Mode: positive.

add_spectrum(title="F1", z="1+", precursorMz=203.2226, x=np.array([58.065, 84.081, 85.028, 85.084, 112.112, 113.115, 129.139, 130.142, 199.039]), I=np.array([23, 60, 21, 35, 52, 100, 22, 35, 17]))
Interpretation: The ion is C10H27N4+. Much of the strong signal is not assigned to this ion. Elutes at 467 s. CE 50.

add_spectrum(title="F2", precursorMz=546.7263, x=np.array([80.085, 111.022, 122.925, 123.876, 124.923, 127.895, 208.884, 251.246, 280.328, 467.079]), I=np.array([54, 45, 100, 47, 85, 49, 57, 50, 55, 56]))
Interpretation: Likely inorganic or metal-containing ion. A better scan would help confirm this. (p = 0.78). Elutes at 467 s. CE 50.

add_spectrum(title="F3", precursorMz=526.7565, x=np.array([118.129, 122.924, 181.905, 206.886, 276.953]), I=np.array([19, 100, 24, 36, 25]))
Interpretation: Likely inorganic or metal-containing ion. (p = 0.65). Elutes at 467 s. CE 50.

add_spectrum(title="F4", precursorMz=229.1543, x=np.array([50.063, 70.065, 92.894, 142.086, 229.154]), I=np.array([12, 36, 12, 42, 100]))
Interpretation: Likely formula C11H20N2O3 ([M+H]+, ion C11H21N2O3+). Likely class: Carboxylic acids and derivatives. (p = 0.77). Elutes at 468 s. CE 50.
Annotated peaks: 70.065: C4H8N+ (C7H13NO3 lost); 142.086: C7H12NO2+ (C4H9NO lost); 229.154: precursor

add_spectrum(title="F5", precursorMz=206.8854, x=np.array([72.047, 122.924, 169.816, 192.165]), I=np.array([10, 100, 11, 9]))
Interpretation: Likely inorganic or metal-containing ion. (p = 0.65). Elutes at 468 s. CE 50.

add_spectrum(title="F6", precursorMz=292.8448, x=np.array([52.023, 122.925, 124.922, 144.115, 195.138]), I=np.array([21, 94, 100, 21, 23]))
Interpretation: Likely inorganic or metal-containing ion. A better scan would help confirm this. (p = 0.78). Elutes at 468 s. CE 50.

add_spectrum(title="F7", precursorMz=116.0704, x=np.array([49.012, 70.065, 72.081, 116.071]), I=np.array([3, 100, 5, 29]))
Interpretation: Likely formula C5H9NO2 ([M+H]+, ion C5H10NO2+). Likely class: Carboxylic acids and derivatives. (p = 0.83). Elutes at 468 s. CE 50.
Structure candidates for C5H9NO2 [M+H]+, most likely first: Proline, O=C(O)C1CCCN1 0.37; other 0.63
Annotated peaks: 70.065: C4H8N+ (CH2O2 lost); 72.081: C4H10N+ (CO2 lost); 116.071: precursor

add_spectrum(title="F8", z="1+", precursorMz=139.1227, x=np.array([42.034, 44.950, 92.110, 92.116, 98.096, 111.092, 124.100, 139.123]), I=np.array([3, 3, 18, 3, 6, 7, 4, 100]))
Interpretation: Tentative composition C8H15N2+. Elutes at 468 s. CE 50.

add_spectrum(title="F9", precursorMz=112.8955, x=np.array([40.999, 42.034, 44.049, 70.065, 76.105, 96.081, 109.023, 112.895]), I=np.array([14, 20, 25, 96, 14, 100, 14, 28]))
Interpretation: Unassigned. The spectrum may be mixed. Elutes at 468 s. CE 50.

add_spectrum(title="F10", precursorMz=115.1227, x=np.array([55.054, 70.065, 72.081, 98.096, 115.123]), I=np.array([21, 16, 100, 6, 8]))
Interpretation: Likely formula C6H14N2 ([M+H]+, ion C6H15N2+). (p = 0.74). Elutes at 468 s. CE 50.
Structure candidates for C6H14N2 [M+H]+, most likely first: 2,4,5-trimethylimidazolidine, CC1NC(C)C(C)N1 0.05; 2-methyl-1,3-diazepane, CC1NCCCCN1 0.04; N'-ethenylbutane-1,4-diamine, C=CNCCCCN 0.04; 2-(aziridin-1-yl)-2-methylpropan-1-amine, CC(C)(CN)N1CC1 0.03; other 0.84
Annotated peaks: 55.054: C4H7+ (C2H8N2 lost); 70.065: C4H8N+ (C2H7N lost); 72.081: C4H10N+ (C2H5N lost); 98.096: C6H12N+ (NH3 lost); 115.123: precursor

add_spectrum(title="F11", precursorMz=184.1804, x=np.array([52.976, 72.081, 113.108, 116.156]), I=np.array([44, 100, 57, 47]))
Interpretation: Likely formula C10H21N3 ([M+H]+, ion C10H22N3+). (p = 0.72). Elutes at 469 s. CE 50.
Annotated peaks: 72.081: C4H10N+ (C6H12N2 lost); 113.108: C6H13N2+ (C4H9N lost)

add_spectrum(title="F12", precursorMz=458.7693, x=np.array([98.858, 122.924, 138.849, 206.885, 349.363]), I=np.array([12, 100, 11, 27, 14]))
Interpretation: Likely inorganic or metal-containing ion. (p = 0.65). Elutes at 469 s. CE 50.

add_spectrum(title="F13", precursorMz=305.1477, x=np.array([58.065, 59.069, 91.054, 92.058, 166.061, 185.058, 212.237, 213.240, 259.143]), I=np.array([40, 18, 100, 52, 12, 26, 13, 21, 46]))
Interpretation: Neutral losses: CH2O2 to 259.143. Fragments with one fitting formula: 91.054 C7H7+, 58.065 C3H8N+. Often a marker: 91.054 (benzyl or tropylium); isomers are possible. The spectrum may be mixed. Elutes at 469 s. CE 50.

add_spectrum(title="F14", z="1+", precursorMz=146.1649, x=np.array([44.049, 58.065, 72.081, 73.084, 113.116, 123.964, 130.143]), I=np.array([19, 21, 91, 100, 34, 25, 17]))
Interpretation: The ion is C7H20N3+. Much of the strong signal is not assigned to this ion. Elutes at 469 s. CE 50.

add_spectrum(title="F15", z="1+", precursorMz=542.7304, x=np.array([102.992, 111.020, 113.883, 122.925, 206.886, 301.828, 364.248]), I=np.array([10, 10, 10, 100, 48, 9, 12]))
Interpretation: Likely inorganic or metal-containing ion. (p = 0.65). Elutes at 470 s. CE 50.

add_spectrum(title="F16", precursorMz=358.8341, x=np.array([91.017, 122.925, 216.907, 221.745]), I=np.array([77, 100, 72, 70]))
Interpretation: Likely inorganic or metal-containing ion. (p = 0.65). Elutes at 470 s. CE 50.

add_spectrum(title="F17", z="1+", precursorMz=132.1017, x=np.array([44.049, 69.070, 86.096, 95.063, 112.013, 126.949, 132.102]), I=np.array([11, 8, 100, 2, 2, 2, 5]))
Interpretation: [M+H]+ of C6H13NO2; probably Leucine, CC(C)CC(N)C(=O)O or a near isomer. Likely class: Carboxylic acids and derivatives. (p = 0.82). Elutes at 471 s. CE 50.
Structure candidates for C6H13NO2 [M+H]+, most likely first: Leucine, CC(C)CC(N)C(=O)O 0.82; other 0.18
Annotated peaks: 44.049: C2H6N+ (C4H8O2 lost); 69.070: C5H9+ (CH5NO2 lost); 86.096: C5H12N+ (CH2O2 lost); 132.102: precursor

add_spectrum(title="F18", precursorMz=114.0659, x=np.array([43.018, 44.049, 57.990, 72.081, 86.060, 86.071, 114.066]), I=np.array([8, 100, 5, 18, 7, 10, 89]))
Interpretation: Likely Creatinine, CN1CC(=O)NC1=N (C4H7N3O, [M+H]+). Likely class: Carboxylic acids and derivatives. (p = 0.87). Elutes at 471 s. CE 50.
Structure candidates for C4H7N3O [M+H]+, most likely first: Creatinine, CN1CC(=O)NC1=N 0.87; other 0.13
Annotated peaks: 43.018: C2H3O+ (C2H5N3 lost); 44.049: C2H6N+ (C2H2N2O lost); 86.071: C3H8N3+ (CO lost); 114.066: precursor

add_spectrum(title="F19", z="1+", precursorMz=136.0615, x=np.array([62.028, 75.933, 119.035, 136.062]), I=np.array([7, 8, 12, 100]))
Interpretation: The ion is C5H6N5+. Elutes at 471 s. CE 50.

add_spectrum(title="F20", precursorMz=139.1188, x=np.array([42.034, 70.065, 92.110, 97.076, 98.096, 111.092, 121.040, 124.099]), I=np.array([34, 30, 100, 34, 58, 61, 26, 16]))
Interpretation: No annotation. The spectrum may be mixed. Elutes at 471 s. CE 50.

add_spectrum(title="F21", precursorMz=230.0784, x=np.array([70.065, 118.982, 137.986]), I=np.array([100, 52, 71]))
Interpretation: The ion is C8H17KNO4+. Another ion of the same compound would help confirm this. Elutes at 472 s. CE 50.

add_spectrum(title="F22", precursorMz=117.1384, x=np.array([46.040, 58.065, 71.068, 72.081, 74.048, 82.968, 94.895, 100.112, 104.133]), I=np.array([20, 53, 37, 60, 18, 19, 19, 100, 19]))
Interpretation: Likely formula C6H16N2 ([M+H]+, ion C6H17N2+). Likely class: Organonitrogen compounds. A better scan would help confirm this. (p = 0.92). Elutes at 472 s. CE 50.
Structure candidates for C6H16N2 [M+H]+, most likely first: N',N',2-trimethylpropane-1,3-diamine, CC(CN)CN(C)C 0.10; N',N'-dimethylbutane-1,4-diamine, CN(C)CCCCN 0.08; other 0.82
Annotated peaks: 58.065: C3H8N+ (C3H9N lost); 72.081: C4H10N+ (C2H7N lost); 100.112: C6H14N+ (NH3 lost)

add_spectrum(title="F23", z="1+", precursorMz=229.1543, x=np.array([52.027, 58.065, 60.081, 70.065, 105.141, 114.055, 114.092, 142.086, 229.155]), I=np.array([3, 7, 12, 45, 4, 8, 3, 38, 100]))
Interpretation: [M]+ of C11H21N2O3; best candidate, uncertain: Tmap, CC(C(=O)N1CCCC1C(=O)[O-])[N+](C)(C)C. Likely class: Carboxylic acids and derivatives. (p = 0.69). Elutes at 473 s. CE 50.
Structure candidates for C11H20N2O3 [M]+, most likely first: Tmap, CC(C(=O)N1CCCC1C(=O)[O-])[N+](C)(C)C 0.69; other 0.31
Annotated peaks: 58.065: C3H8N+ (C8H13NO3 lost); 60.081: C3H10N+ (C8H11NO3 lost); 70.065: C4H8N+ (C7H13NO3 lost); 114.055: C5H8NO2+ (C6H13NO lost); 114.092: C6H12NO+ (C5H9NO2 lost); 142.086: C7H12NO2+ (C4H9NO lost); 229.155: precursor

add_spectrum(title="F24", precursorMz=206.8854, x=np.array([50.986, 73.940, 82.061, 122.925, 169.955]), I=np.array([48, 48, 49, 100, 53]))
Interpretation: Likely inorganic or metal-containing ion. (p = 0.65). Elutes at 473 s. CE 50.

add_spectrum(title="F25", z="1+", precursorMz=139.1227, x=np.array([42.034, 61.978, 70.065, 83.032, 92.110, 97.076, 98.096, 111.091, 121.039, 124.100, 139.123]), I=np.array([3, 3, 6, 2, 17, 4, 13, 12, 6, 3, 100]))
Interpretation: The ion is C8H15N2+. (p = 1.00). Elutes at 473 s. CE 50.
Annotated peaks: 42.034: C2H4N+ (C6H11N lost); 70.065: C4H8N+ (C4H7N lost); 97.076: C5H9N2+ (C3H6 lost); 98.096: C6H12N+ (C2H3N lost); 111.091: C6H11N2+ (C2H4 lost); 139.123: precursor

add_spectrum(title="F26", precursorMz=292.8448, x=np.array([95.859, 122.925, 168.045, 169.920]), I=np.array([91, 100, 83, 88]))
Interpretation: Likely inorganic or metal-containing ion. (p = 0.65). Elutes at 473 s. CE 50.

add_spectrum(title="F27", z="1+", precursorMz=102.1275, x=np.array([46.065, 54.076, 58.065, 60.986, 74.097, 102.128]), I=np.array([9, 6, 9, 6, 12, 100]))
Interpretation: Likely formula C6H15N ([M+H]+, ion C6H16N+). Likely class: Organonitrogen compounds. (p = 0.83). Elutes at 473 s. CE 50.
Structure candidates for C6H15N [M+H]+, most likely first: Triethylamine, CCN(CC)CC 0.41; hexylamine, CCCCCCN 0.22; methanidyl(pentan-2-yl)azanium, [CH2-][NH2+]C(C)CCC 0.08; other 0.29
Annotated peaks: 46.065: C2H8N+ (C4H8 lost); 58.065: C3H8N+ (C3H8 lost); 74.097: C4H12N+ (C2H4 lost); 102.128: precursor

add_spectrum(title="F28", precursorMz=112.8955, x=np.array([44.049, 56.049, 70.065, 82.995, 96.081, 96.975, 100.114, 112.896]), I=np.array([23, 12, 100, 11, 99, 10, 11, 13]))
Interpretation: Not annotated. The spectrum may be mixed. Elutes at 473 s. CE 50.

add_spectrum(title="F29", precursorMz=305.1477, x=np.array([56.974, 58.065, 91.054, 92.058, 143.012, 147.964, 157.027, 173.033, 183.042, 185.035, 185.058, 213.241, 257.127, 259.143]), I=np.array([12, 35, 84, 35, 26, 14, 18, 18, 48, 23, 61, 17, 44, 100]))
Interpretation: Neutral losses: CH2O2 to 259.143. Fragments with one fitting formula: 91.054 C7H7+, 58.065 C3H8N+. Often a marker: 91.054 (benzyl or tropylium); isomers are possible. Elutes at 475 s. CE 50.

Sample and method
Source: Homo sapiens (uninfected)
Acquired on: Thermo Orbitrap Exploris 240
Time: 8 h
Health: uninfected
Dose: 41 µM
Material: red blood cells
Sample: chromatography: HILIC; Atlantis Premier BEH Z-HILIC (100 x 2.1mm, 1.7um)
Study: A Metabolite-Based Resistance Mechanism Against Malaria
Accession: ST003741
